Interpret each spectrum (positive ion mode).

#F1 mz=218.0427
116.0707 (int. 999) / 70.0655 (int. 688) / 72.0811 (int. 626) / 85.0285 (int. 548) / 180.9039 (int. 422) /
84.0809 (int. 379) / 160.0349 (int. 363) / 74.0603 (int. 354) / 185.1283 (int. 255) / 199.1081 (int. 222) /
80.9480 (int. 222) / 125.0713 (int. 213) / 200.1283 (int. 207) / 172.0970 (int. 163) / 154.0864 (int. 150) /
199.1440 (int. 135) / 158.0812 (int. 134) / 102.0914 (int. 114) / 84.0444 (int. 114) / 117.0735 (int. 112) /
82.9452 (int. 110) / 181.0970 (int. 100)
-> Low-mass fragments fit 85.0285 C4H5O2+, 84.0444 C4H6NO+, 74.0603 C3H8NO+. No confident formula. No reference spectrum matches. It comes off at 0.3 min.

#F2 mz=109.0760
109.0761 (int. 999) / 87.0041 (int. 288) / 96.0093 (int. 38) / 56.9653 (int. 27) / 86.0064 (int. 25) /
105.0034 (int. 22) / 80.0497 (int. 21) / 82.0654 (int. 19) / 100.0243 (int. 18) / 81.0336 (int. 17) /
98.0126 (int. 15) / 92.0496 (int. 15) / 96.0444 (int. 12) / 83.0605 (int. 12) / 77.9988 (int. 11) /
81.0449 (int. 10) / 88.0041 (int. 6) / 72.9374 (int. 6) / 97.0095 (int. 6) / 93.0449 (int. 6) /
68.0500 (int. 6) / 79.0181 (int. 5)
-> Likely formula C6H8N2 ([M+H]+, ion C6H9N2+). It comes off at 0.3 min.

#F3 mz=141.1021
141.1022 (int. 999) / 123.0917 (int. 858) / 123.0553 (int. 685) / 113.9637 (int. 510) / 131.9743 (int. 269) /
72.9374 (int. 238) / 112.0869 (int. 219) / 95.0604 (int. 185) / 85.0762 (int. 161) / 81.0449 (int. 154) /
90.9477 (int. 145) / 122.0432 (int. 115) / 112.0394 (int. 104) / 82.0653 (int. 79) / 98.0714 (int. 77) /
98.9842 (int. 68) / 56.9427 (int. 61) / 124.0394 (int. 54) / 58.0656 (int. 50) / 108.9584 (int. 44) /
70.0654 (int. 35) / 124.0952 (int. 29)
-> Composition C7H13N2O+; not identified further. It comes off at 0.4 min.

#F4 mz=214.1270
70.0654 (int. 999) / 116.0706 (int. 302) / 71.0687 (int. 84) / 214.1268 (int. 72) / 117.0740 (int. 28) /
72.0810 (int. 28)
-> [M+H]+ of C10H16N2O3; a weak lead is Pro-Pro, O=C(O)C1CCCN1C(=O)C1CCCN1 or something close to it. The selected precursor is its M+1 isotope peak. It comes off at 0.4 min.

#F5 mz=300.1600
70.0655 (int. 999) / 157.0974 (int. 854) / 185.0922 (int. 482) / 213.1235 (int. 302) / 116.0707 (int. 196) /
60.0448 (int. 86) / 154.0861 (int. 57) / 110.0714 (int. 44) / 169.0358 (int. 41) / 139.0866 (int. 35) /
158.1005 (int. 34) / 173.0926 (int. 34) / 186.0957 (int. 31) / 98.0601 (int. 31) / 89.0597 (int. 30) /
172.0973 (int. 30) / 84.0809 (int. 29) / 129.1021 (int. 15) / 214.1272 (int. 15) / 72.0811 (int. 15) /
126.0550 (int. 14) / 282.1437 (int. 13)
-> Low-mass fragments fit 116.0707 C5H10NO2+, 70.0655 C4H8N+, 60.0448 C2H6NO+. Possible markers: 70.0655 (proline immonium). No confident formula. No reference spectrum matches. It comes off at 0.4 min.

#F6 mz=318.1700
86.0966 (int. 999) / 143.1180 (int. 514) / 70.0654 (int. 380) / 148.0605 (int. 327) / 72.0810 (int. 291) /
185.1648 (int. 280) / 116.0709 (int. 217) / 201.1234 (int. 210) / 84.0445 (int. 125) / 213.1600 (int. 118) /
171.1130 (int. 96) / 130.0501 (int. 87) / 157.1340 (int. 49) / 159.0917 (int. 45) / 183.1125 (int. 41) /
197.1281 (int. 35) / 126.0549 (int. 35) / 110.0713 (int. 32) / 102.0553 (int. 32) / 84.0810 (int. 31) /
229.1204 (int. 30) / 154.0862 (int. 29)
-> Low-mass fragments fit 130.0501 C5H8NO3+, 116.0709 C5H10NO2+, 86.0966 C5H12N+, 84.0445 C4H6NO+, 72.0810 C4H10N+, 70.0654 C4H8N+. Possible markers: 86.0966 (leucine or isoleucine immonium), 70.0654 (proline immonium). No confident formula. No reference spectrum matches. It comes off at 0.5 min.

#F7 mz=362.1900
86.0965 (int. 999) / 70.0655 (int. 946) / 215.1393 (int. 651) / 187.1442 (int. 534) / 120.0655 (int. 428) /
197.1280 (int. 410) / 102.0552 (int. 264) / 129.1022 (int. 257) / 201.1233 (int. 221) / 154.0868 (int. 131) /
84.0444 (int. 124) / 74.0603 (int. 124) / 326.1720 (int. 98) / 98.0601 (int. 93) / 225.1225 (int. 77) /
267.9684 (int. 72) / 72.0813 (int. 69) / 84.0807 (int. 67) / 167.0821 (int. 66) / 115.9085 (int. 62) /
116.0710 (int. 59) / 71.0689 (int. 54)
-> [M+H]+ of C15H27N3O7; a weak lead is Leu-Thr-Glu, CC(C)CC(N)C(=O)NC(C(=O)NC(CCC(=O)O)C(=O)O)C(C)O or something close to it. It comes off at 0.5 min.
Peaks: 326.1720 C15H24N3O5+ loss of 2 H2O | 225.1225 C11H17N2O3+ | 215.1393 C10H19N2O3+ | 201.1233 C9H17N2O3+ | 197.1280 C10H17N2O2+ | 187.1442 C9H19N2O2+ | 167.0821 C8H11N2O2+ | 154.0868 C8H12NO2+ | 129.1022 C6H13N2O+ | 120.0655 C4H10NO3+ | 116.0710 C5H10NO2+ | 102.0552 C4H8NO2+ | 98.0601 C5H8NO+ | 86.0965 C5H12N+ | 84.0807 C5H10N+ | 84.0444 C4H6NO+ | 74.0603 C3H8NO+ | 72.0813 C4H10N+ | 70.0655 C4H8N+
Possible structures for C15H27N3O7 [M+H]+ (probability): Leu-Glu-Thr, CC(C)CC(N)C(=O)NC(CCC(=O)O)C(=O)NC(C(=O)O)C(C)O, p=0.09 | Ile-Glu-Thr, CCC(C)C(N)C(=O)NC(CCC(=O)O)C(=O)NC(C(=O)O)C(C)O, p=0.05 | Leu-Thr-Glu, CC(C)CC(N)C(=O)NC(C(=O)NC(CCC(=O)O)C(=O)O)C(C)O, p=0.04 | other, p=0.82

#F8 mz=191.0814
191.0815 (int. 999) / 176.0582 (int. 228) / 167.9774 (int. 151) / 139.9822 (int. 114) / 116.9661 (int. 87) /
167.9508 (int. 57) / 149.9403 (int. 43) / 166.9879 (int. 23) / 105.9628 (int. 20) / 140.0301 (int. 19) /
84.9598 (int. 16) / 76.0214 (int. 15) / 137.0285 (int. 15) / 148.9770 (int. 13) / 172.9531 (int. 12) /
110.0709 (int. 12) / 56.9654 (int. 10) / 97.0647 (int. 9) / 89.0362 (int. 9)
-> Best ion formula, uncertain: C10H11N2O2+. It comes off at 0.7 min.

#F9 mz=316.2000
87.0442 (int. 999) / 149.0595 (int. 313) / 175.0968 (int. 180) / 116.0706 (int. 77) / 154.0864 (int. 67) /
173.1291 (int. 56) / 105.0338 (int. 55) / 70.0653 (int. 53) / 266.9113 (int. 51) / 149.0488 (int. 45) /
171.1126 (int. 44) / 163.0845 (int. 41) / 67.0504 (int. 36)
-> Low-mass fragments fit 154.0864 C8H12NO2+, 116.0706 C5H10NO2+, 87.0442 C4H7O2+, 70.0653 C4H8N+. Tentative formulas, best first: C18H26N3O2+ (71% of fragment height). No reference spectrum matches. It comes off at 1.0 min.

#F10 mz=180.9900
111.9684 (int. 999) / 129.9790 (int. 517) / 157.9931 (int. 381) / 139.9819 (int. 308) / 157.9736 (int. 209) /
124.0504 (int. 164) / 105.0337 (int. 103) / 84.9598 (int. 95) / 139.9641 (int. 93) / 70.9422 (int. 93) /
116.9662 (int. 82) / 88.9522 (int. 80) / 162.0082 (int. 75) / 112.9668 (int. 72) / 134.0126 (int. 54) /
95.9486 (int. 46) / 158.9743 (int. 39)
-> Reads as inorganic or metal-containing ion. It comes off at 1.7 min.

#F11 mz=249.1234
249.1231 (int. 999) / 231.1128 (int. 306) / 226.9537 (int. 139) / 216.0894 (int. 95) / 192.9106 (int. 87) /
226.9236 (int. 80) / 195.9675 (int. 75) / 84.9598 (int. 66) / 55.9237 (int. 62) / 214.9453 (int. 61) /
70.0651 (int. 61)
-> Likely formula C13H16N2O3 ([M+H]+, ion C13H17N2O3+). It comes off at 1.8 min.

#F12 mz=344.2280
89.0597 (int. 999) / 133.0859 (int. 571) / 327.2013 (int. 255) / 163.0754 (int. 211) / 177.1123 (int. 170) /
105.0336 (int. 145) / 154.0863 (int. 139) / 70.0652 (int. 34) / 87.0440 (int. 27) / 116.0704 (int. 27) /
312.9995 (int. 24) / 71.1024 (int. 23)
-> [M+NH4]+ of C14H30O8, probably heptaethylene glycol, OCCOCCOCCOCCOCCOCCOCCO. Class: Organooxygen compounds. It comes off at 2.1 min.
Peaks: 327.2013 C14H31O8+ loss of NH3 | 177.1123 C8H17O4+ (*CCOCCOCCOCCO) | 163.0754 C10H11O2+ | 154.0863 C8H12NO2+ | 133.0859 C6H13O3+ (*CCOCCOCCO) | 105.0336 C7H5O+ | 89.0597 C4H9O2+ (*CCOCCO)
Possible structures for C14H30O8 [M+NH4]+ (probability): heptaethylene glycol, OCCOCCOCCOCCOCCOCCOCCO, p=0.86 | other, p=0.14

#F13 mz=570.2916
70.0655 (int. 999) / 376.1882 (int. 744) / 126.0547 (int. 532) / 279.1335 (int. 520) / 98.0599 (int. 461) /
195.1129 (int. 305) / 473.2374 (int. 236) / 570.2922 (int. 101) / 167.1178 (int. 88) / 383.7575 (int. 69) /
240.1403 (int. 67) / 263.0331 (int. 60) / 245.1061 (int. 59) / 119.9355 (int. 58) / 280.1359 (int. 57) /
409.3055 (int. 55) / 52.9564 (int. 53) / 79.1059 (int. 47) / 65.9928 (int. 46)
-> Likely O=C(O)C(Cc1ccc(O)cc1)NC(=O)C1CCCN1C(=O)C1CCCN1C(=O)C1CCCN1C(=O)C1CCCN1 or a close isomer (C29H39N5O7, [M+H]+). Class: Polypeptides. It comes off at 2.2 min.
Peaks: 570.2922 precursor | 473.2374 C24H33N4O6+ loss of C5H7NO | 279.1335 C14H19N2O4+ | 245.1061 C17H13N2+ | 195.1129 C10H15N2O2+ | 167.1178 C9H15N2O+ | 126.0547 C6H8NO2+ | 98.0599 C5H8NO+ | 70.0655 C4H8N+
Possible structures for C29H39N5O7 [M+H]+ (probability): O=C(O)C(Cc1ccc(O)cc1)NC(=O)C1CCCN1C(=O)C1CCCN1C(=O)C1CCCN1C(=O)C1CCCN1, p=0.71 | other, p=0.29

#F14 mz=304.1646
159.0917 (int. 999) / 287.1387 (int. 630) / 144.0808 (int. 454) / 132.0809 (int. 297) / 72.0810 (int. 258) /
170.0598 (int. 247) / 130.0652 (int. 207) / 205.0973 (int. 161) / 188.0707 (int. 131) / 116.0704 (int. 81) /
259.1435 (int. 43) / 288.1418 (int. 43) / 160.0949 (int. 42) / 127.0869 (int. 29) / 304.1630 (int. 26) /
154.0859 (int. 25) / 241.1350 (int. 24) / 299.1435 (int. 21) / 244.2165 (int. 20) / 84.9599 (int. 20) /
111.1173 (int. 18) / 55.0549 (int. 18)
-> Likely tryptophylvaline, CC(C)C(NC(=O)C(N)Cc1c[nH]c2ccccc12)C(=O)O or a close isomer (C16H21N3O3, [M+H]+). Class: Carboxylic acids and derivatives. It comes off at 2.2 min.
Peaks: 304.1630 precursor | 287.1387 C16H19N2O3+ loss of NH3 | 259.1435 C15H19N2O2+ loss of CH3NO | 205.0973 C11H13N2O2+ loss of C5H9NO | 188.0707 C11H10NO2+ | 170.0598 C11H8NO+ | 159.0917 C10H11N2+ | 144.0808 C10H10N+ | 132.0809 C9H10N+ | 130.0652 C9H8N+ | 116.0704 C5H10NO2+ | 72.0810 C4H10N+
Possible structures for C16H21N3O3 [M+H]+ (probability): tryptophylvaline, CC(C)C(NC(=O)C(N)Cc1c[nH]c2ccccc12)C(=O)O, p=0.74 | other, p=0.26

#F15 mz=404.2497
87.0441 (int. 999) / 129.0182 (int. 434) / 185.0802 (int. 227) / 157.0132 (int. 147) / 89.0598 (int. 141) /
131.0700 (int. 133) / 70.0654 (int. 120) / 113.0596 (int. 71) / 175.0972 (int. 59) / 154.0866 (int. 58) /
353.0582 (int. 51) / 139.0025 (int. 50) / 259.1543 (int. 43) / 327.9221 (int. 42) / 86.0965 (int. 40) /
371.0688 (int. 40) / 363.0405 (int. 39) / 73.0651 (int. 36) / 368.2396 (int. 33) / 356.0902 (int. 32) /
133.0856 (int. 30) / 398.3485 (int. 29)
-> Low-mass fragments fit 154.0866 C8H12NO2+, 89.0598 C4H9O2+, 87.0441 C4H7O2+, 70.0654 C4H8N+. No confident formula. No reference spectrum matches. It comes off at 2.2 min.

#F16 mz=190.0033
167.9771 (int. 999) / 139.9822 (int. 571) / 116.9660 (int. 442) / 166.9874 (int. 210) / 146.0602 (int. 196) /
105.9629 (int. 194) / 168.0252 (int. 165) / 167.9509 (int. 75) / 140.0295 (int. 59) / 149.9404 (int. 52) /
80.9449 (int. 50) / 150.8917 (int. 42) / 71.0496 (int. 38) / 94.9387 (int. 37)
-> Reads as inorganic or metal-containing ion. It comes off at 2.3 min.

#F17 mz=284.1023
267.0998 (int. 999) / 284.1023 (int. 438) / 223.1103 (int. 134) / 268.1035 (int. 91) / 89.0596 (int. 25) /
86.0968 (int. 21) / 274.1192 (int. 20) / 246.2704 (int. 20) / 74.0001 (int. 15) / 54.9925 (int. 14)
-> Best ion formula, uncertain: C15H14N3O3+. It comes off at 2.4 min.
Peaks: 284.1023 precursor | 267.0998 C15H13N3O2+• | 223.1103 C14H13N3+•

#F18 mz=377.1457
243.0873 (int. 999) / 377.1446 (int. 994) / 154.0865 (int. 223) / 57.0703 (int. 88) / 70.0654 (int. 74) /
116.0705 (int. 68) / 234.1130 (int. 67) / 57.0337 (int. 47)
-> Tentatively Riboflavin, Cc1cc2nc3c(=O)[nH]c(=O)nc-3n(CC(O)C(O)C(O)CO)c2cc1C (C17H20N4O6, [M+H]+). Class: Pteridines and derivatives. It comes off at 2.5 min.
Peaks: 377.1446 precursor | 234.1130 C13H16NO3+ | 154.0865 C8H12NO2+ | 116.0705 C5H10NO2+ | 70.0654 C4H8N+ | 57.0703 C4H9+ | 57.0337 C3H5O+
Possible structures for C17H20N4O6 [M+H]+ (probability): Riboflavin, Cc1cc2nc3c(=O)[nH]c(=O)nc-3n(CC(O)C(O)C(O)CO)c2cc1C, p=0.66 | Cc1ccc2c(nc3c(=O)[nH]c(=O)nc-3n2CC(O)C(O)C(O)CO)c1C, p=0.09 | other, p=0.25

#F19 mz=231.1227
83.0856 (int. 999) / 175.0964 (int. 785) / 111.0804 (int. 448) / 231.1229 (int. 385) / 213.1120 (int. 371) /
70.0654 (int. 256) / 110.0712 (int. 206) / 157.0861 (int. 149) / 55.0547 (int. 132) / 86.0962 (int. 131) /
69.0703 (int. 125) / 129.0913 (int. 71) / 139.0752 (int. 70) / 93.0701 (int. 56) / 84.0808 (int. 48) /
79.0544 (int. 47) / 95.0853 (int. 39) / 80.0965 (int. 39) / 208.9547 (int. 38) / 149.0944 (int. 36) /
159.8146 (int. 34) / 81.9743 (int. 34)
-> Mass differences fit H2O to 213.1120, C6H10O5 to 69.0703. Low-mass fragments fit 157.0861 C8H13O3+, 129.0913 C7H13O2+, 110.0712 C5H8N3+, 93.0701 C7H9+, 86.0962 C5H12N+, 83.0856 C6H11+, 70.0654 C4H8N+, 69.0703 C5H9+, 55.0547 C4H7+. Possible markers: 110.0712 (histidine immonium), 70.0654 (proline immonium). No confident formula. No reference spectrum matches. It comes off at 2.6 min.

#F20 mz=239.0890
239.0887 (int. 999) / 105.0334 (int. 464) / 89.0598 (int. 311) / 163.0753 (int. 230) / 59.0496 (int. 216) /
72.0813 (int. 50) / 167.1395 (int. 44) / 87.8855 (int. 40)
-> Tentatively Lactone G (AA-DEG), O=C1CCCCC(=O)OCCOCCO1 (C10H16O5, [M+Na]+). This ion alone may not settle the call. It comes off at 2.7 min.
Peaks: 239.0887 precursor | 163.0753 C10H11O2+ loss of H5NaO3 | 105.0334 C7H5O+ | 89.0598 C4H9O2+ | 59.0496 C3H7O+

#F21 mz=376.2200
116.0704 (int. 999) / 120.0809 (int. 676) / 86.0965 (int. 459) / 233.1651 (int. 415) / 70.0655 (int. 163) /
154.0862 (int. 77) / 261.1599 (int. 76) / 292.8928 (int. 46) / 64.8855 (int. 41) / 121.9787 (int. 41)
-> [M+H]+ of C20H29N3O4; a weak lead is Leu-Phe-Pro, CC(C)CC(N)C(=O)NC(Cc1ccccc1)C(=O)N1CCCC1C(=O)O or something close to it. Class: Carboxylic acids and derivatives. It comes off at 2.8 min.
Peaks: 261.1599 C15H21N2O2+ | 233.1651 C14H21N2O+ | 154.0862 C8H12NO2+ | 120.0809 C8H10N+ | 116.0704 C5H10NO2+ | 86.0965 C5H12N+ | 70.0655 C4H8N+
Possible structures for C20H29N3O4 [M+H]+ (probability): Leu-Phe-Pro, CC(C)CC(N)C(=O)NC(Cc1ccccc1)C(=O)N1CCCC1C(=O)O, p=0.25 | Ile-Phe-Pro, CCC(C)C(N)C(=O)NC(Cc1ccccc1)C(=O)N1CCCC1C(=O)O, p=0.09 | Phe-Leu-Pro, CC(C)CC(NC(=O)C(N)Cc1ccccc1)C(=O)N1CCCC1C(=O)O, p=0.04 | Phe-Ile-Pro, CCC(C)C(NC(=O)C(N)Cc1ccccc1)C(=O)N1CCCC1C(=O)O, p=0.04 | other, p=0.58

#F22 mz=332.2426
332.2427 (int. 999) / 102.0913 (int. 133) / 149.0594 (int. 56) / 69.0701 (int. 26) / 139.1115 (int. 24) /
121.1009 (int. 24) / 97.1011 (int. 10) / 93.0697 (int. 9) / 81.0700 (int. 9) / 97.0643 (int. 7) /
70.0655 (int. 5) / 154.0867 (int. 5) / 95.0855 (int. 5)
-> Best ion formula, uncertain: C17H34NO5+. This ion alone may not settle the call. It comes off at 3.0 min.
Peaks: 332.2427 precursor | 149.0594 C9H9O2+ | 139.1115 C9H15O+ | 121.1009 C9H13+ | 102.0913 C5H12NO+ | 97.1011 C7H13+ | 97.0643 C6H9O+ | 93.0697 C7H9+ | 81.0700 C6H9+ | 69.0701 C5H9+

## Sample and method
Species: Homo sapiens
Mass spectrometer: Q Exactive
Preparation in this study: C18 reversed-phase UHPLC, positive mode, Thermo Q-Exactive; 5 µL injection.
Time: waking
Method: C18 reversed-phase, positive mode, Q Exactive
Data set: SEED - - part 1 Jan 2018
